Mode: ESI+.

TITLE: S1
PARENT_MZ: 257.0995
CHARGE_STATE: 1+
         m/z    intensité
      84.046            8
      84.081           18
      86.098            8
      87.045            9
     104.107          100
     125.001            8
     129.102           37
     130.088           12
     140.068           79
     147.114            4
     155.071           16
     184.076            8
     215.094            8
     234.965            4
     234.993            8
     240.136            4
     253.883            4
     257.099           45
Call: Low-mass fragments fit 104.107 C5H14NO+, 87.045 C4H7O2+, 86.098 C5H12N+, 84.081 C5H10N+, 84.046 C4H6NO+. Possible markers: 104.107 (choline), 84.081 (lysine or pipecolate immonium). Observed at 0.3 min.

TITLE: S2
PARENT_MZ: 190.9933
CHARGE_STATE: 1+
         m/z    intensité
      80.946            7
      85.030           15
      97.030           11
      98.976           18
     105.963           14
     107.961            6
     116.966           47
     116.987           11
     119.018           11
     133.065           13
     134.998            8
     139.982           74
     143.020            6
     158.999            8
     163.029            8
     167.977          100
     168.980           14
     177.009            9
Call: Likely inorganic or metal-containing ion. A better scan would help confirm this. Observed at 0.3 min.

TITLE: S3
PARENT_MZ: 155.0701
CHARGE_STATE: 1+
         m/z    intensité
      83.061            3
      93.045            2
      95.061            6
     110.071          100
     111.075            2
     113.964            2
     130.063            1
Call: C8H11O3+; most likely C8H10O3 as [M+H]+. No structure assigned. A better scan would help confirm this. Observed at 0.3 min.
Ranked candidates for C8H10O3 [M+H]+: Hydroxytyrosol, OCCc1ccc(O)c(O)c1 26%; other 74%

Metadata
Species: Homo sapiens
Instrument: Q Exactive
Preparation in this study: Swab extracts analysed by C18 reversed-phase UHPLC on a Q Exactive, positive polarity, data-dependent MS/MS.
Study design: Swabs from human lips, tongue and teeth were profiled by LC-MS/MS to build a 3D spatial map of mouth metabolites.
Method: C18 RP-UHPLC, Q Exactive, positive mode
Material: mouth swab
Project: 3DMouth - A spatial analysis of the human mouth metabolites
Keywords: Human, Swab, Mouth, Teeth
